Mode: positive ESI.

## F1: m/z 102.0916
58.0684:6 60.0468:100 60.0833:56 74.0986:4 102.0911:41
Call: Tentative composition C5H12NO+. RT = 480 s

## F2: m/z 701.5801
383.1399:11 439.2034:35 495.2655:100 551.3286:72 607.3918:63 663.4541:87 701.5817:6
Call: Tentative composition C43H77N2O5+. This ion alone may not settle the call. Some main peaks are unassigned, so the spectrum may be mixed. RT = 455 s

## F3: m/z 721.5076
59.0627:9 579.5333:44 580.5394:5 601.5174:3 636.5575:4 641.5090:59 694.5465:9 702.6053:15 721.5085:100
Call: Tentative composition C44H70N2O4P+. This ion alone may not settle the call. RT = 464 s

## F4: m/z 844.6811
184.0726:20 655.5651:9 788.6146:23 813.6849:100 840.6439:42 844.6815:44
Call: Composition C48H95NO8P+; not identified further. Some main peaks are unassigned, so the spectrum may be mixed. RT = 456 s

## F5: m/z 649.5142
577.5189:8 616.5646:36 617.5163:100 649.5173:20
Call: Reads as inorganic or metal-containing ion. Estimated probability 0.65. RT = 478 s

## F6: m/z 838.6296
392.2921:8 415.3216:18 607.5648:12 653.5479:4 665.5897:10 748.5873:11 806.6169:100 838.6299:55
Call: Tentative composition C46H90NNaO8P+. This scan alone may not settle the call. RT = 467 s

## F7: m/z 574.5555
149.0229:28 167.0350:3 205.0873:3 250.2524:4[C17H32N+] 262.2517:53[C18H32N+] 279.1577:10 280.2638:7[C18H34NO+] 391.2841:16 478.3919:4 556.5419:6[C38H70NO+] 574.5529:100[precursor]
Call: Tentatively the lipid Cer 38:2;O2 (C38H73NO3, [M+H-H2O]+). Estimated probability 0.67. RT = 453 s

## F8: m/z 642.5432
240.2671:5[C16H34N+] 313.2726:13[C19H37O3+] 385.2735:67[C25H37O3+] 551.5031:100[C35H67O4+] 551.6332:10 625.5219:7[C41H69O4+] 642.5345:37
Call: Tentative composition C41H72NO4+. RT = 471 s

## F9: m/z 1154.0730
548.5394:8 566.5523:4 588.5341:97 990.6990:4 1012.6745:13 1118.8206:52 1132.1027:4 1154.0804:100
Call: Tentative composition C72H142N2NaO6+. This ion alone may not settle the call. Some main peaks are unassigned, so the spectrum may be mixed. RT = 446 s

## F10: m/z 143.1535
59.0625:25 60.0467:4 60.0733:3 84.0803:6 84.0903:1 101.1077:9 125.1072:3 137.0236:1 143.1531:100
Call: Ion C8H19N2+, likely [M+H]+ of C8H18N2; structure open. RT = 465 s

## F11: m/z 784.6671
184.0724:5 219.1744:9[C15H23O+] 264.2693:24[C18H34N+] 309.2786:42[C20H37O2+] 311.2374:11[C22H31O+] 385.2752:11[C25H37O3+] 392.3224:8 393.3176:8[C28H41O+] 586.5903:11[C40H76NO+] 601.5185:9 604.5989:47 609.5248:16 622.6149:7[C40H80NO3+] 627.5356:37 643.6007:29[C43H79O3+] 644.5638:32 725.5114:18 766.6577:100[C46H88NO7+]
Call: Likely the lipid HexCer 40:1;O2 (C46H89NO8, [M+H]+). Estimated probability 0.90. RT = 473 s

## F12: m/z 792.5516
551.5026:7[C35H67O4+] 591.4930:27 633.5816:100[C41H77O4+] 651.5323:22 774.6012:68 792.5536:28[precursor]
Call: Tentative composition C45H79NO8P+. Estimated probability 0.51. RT = 469 s

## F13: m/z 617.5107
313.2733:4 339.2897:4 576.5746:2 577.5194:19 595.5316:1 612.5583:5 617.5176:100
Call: Candidate ion formulas, none certain: C39H69O5+ (score 0.09, explains 64%). RT = 478 s

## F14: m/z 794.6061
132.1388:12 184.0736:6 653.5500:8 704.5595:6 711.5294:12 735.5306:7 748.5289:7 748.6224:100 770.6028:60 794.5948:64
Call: Tentative composition C46H85NO7P+. RT = 451 s

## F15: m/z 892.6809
184.0733:19[C5H15NO4P+] 816.6519:78[C46H91NO8P+] 834.6055:8[C48H85NO8P+] 835.6617:21[C50H92O7P+] 874.7010:21 892.6807:100[precursor]
Call: Tentatively the lipid PC 44:5 (C52H94NO8P, [M+H]+). Estimated probability 0.70. RT = 462 s

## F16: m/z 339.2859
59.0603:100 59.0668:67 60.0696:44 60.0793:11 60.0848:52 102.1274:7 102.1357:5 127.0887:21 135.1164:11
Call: Low-mass fragments fit 135.1164 C10H15+, 102.1274 C6H16N+, 59.0603 C2H7N2+. RT = 477 s

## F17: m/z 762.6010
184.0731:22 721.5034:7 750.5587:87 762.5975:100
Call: Tentative composition C42H85NO8P+. RT = 454 s

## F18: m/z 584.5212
301.1402:5 311.2586:49[C19H35O3+] 313.2733:84[C19H37O3+] 413.2660:100 549.4871:96[C35H65O4+] 567.5021:8 584.5252:47[precursor]
Call: Tentative composition C35H70NO5+. This scan alone may not settle the call. Estimated probability 0.66. RT = 448 s

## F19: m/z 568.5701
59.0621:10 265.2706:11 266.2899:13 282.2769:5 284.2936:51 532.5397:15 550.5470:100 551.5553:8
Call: Tentative composition C36H74NO3+. This scan alone may not settle the call. RT = 457 s

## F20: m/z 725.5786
294.3152:7[C20H40N+] 307.3008:7[C21H39O+] 313.2745:100[C19H37O3+] 392.2936:41[C27H38NO+] 563.5394:25[C37H71O3+] 704.5623:95 725.5780:5[precursor]
Call: Tentative composition C45H77N2O5+. This ion alone may not settle the call. Estimated probability 0.57. RT = 451 s

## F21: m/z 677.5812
59.0633:9 264.2682:48[C18H34N+] 267.2129:11 282.2799:9[C18H36NO+] 285.2186:12[C15H29N2O3+] 301.1505:6 341.3067:73[C21H41O3+] 359.2637:13 391.2820:23[C24H39O4+] 413.2668:100 534.5252:37[C35H68NO2+] 552.5338:44[C35H70NO3+] 552.6306:6 579.5290:8 625.5177:22 643.5280:27 660.5554:73[C41H74NO5+] 677.5858:11[precursor]
Call: Tentative composition C41H77N2O5+. This ion alone may not settle the call. Estimated probability 0.78. RT = 466 s

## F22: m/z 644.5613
171.1160:5[C13H15+] 213.1623:5 215.1805:4[C16H23+] 227.1792:7[C17H23+] 269.2263:6[C20H29+] 293.2271:23[C22H29+] 311.2375:44[C22H31O+] 329.2470:7[C22H33O2+] 385.2748:40 387.2869:5 609.5244:38[C41H69O3+] 627.5331:100[C41H71O4+] 644.5632:69[precursor]
Call: Tentative composition C41H74NO4+. RT = 473 s

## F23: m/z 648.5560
313.2740:17[C19H37O3+] 551.5031:30[C35H67O4+] 586.5396:5 591.4977:100[C37H67O5+]
Call: Tentative composition C40H74NO5+. RT = 468 s

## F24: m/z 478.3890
88.1131:16[C5H14N+] 149.0232:100[C8H5O3+] 167.0334:10[C8H7O4+] 279.1590:6[C16H23O4+] 391.2823:19[C24H39O4+]
Call: Tentative composition C29H52NO4+. Estimated probability 0.83. RT = 453 s

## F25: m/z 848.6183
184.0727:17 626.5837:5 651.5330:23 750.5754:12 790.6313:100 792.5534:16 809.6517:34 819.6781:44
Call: Tentative composition C49H87NO8P+. RT = 458 s

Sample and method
Sample origin: Mus musculus
Run details: material: retinal tissue; time: 1 year old; genotype: Abca1/Abcg1 double knockout, cone specific
Data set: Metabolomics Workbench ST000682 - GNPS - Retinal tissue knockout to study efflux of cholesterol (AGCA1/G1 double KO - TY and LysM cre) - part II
